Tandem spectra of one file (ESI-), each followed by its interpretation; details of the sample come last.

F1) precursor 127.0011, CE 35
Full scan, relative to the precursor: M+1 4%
(50.521 0.20)
(59.014 1.00) <C2H3O2- loss of CHNaO2>
(62.040 0.21)
(63.084 0.25)
Call: Ion C3H4NaO4-, likely [M+Na-2H]- of C3H6O4; structure open. Another ion of the same compound would help confirm this. Eluted at 924 s.

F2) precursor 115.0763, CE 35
(57.081 0.49)
(59.013 0.62) <C2H3O2- loss of C4H8>
(71.050 1.00) <C4H7O- loss of C2H4O>
(79.598 0.48)
(112.590 0.49)
Call: Ion C6H11O2-, likely [M-H]- of C6H12O2; structure open. The spectrum may be mixed. Eluted at 925 s.
Structure candidates for C6H12O2 [M-H]-, most likely first: 25% CCC(C)CC(=O)O | 12% 4-Methylvaleric acid, CC(C)CCC(=O)O | 9% 2-ethylbutyric acid, CCC(CC)C(=O)O | 4% 1-hydroxy-4-methylpentan-2-one, CC(C)CC(=O)CO | 50% none of these

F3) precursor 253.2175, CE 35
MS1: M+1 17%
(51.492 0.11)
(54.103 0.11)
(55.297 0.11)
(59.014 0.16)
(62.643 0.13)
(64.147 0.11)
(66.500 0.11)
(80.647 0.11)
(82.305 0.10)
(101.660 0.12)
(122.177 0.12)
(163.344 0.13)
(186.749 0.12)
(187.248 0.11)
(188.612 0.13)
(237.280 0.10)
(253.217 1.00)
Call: Best ion formula, uncertain: C16H29O2-. This scan alone may not settle the call. Much of the strong signal is not assigned to this ion. Eluted at 926 s.

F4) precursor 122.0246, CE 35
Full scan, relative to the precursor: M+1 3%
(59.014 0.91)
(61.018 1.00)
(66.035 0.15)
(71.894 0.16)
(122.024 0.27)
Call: Best ion formula, uncertain: C6H4NO2-. Eluted at 926 s.

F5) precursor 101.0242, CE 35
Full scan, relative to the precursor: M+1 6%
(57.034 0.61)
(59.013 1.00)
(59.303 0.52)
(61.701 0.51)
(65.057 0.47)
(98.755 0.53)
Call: Best ion formula, uncertain: C4H5O3-. Much of the strong signal is not assigned to this ion. Eluted at 926 s.

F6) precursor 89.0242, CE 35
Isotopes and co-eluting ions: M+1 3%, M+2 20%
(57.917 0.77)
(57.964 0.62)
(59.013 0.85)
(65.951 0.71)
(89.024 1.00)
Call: Composition C3H5O3-; not identified further. Possibly formed in the source. Much of the strong signal is not assigned to this ion. Eluted at 926 s.

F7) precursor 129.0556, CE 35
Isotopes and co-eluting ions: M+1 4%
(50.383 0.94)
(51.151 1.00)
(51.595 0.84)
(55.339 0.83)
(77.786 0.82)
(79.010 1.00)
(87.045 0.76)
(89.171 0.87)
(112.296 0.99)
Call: Composition C6H9O3-; not identified further. This scan alone may not settle the call. Much of the strong signal is not assigned to this ion. Eluted at 928 s.

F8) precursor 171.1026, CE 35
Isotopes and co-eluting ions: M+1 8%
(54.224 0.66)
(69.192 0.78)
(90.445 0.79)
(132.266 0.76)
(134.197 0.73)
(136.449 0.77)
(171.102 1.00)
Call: Best ion formula, uncertain: C9H15O3-. This scan alone may not settle the call. Much of the strong signal is not assigned to this ion. Eluted at 928 s.

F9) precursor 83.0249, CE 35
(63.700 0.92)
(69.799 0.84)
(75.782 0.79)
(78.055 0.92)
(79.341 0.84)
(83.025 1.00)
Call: Best ion formula, uncertain: C3H3N2O-. This scan alone may not settle the call. Much of the strong signal is not assigned to this ion. Eluted at 928 s.

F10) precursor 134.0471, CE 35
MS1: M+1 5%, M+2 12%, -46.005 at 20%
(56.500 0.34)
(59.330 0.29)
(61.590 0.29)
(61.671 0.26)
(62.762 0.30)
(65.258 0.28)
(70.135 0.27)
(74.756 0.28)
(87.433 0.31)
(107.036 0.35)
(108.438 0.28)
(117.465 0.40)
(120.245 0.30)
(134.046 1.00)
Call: Composition C5H4N5-; not identified further. This scan alone may not settle the call. Much of the strong signal is not assigned to this ion. Eluted at 928 s.

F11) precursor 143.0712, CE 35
(59.014 1.00) <C2H3O2- loss of C5H8O>
(66.881 0.02)
(80.916 0.05)
(88.115 0.03)
(94.890 0.03)
(117.144 0.02)
Call: Ion C7H11O3-, likely [M-H]- of C7H12O3; structure open. The spectrum may be mixed. Eluted at 929 s.

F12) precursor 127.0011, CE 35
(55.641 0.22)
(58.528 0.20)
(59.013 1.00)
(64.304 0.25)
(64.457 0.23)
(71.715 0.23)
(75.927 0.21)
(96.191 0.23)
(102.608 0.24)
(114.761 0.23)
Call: Best ion formula, uncertain: C3H4NaO4-. Another ion of the same compound would help confirm this. Much of the strong signal is not assigned to this ion. Eluted at 929 s.

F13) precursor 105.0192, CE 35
(59.014 1.00) <C2H3O2- loss of CH2O2>
Call: Composition C3H5O4-; not identified further. This scan alone may not settle the call. Eluted at 930 s.

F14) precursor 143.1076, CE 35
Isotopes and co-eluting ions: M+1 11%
(56.197 0.03)
(59.014 1.00) <C2H3O2- loss of C6H12>
(63.632 0.03)
(67.775 0.03)
(76.771 0.03)
(80.916 0.04)
(90.166 0.03)
(143.107 0.25) <precursor>
Call: Ion C8H15O2-, likely [M-H]- of C8H16O2; structure open. Eluted at 931 s.
Structure candidates for C8H16O2 [M-H]-, most likely first: 27% octanoate, CCCCCCCC(=O)O | 6% Hexyl acetate, CCCCCCOC(C)=O | 67% none of these

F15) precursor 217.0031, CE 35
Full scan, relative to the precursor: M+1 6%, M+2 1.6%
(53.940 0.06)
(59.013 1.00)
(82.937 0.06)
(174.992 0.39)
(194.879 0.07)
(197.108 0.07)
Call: Losses from the precursor: C2H2O to 174.992. No confident formula. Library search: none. Eluted at 931 s.

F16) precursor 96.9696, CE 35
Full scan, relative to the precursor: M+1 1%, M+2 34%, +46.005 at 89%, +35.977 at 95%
(50.404 0.10)
(60.383 0.10)
(60.993 1.00) <CHO3- loss of HCl>
(62.707 0.09)
(63.183 0.08)
(64.176 0.09)
(67.537 0.10)
(78.959 0.72) <CClO2- loss of H2O>
(80.824 0.09)
(80.855 0.08)
(83.727 0.08)
(84.723 0.09)
Call: Best ion formula, uncertain: CH2ClO3-. This scan alone may not settle the call. Eluted at 931 s.

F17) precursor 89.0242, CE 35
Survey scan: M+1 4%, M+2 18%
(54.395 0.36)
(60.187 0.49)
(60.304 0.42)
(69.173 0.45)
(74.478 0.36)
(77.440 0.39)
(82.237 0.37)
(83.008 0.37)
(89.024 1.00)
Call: Best ion formula, uncertain: C3H5O3-. Possibly formed in the source. Much of the strong signal is not assigned to this ion. Eluted at 931 s.

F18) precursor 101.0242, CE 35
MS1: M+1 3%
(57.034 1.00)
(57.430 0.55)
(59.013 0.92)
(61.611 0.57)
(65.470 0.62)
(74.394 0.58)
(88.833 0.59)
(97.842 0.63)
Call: Composition C4H5O3-; not identified further. Much of the strong signal is not assigned to this ion. Eluted at 932 s.

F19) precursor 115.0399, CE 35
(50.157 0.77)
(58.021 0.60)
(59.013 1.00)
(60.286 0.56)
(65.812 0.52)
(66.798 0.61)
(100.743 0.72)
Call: Composition C5H7O3-; not identified further. This scan alone may not settle the call. Much of the strong signal is not assigned to this ion. The spectrum may be mixed. Eluted at 933 s.

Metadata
Sample origin: Vibrio cholerae
Instrument: Thermo Fusion Orbitrap
Strain: N16961 background
Method: hilic neg
Material: bacterial cells
Data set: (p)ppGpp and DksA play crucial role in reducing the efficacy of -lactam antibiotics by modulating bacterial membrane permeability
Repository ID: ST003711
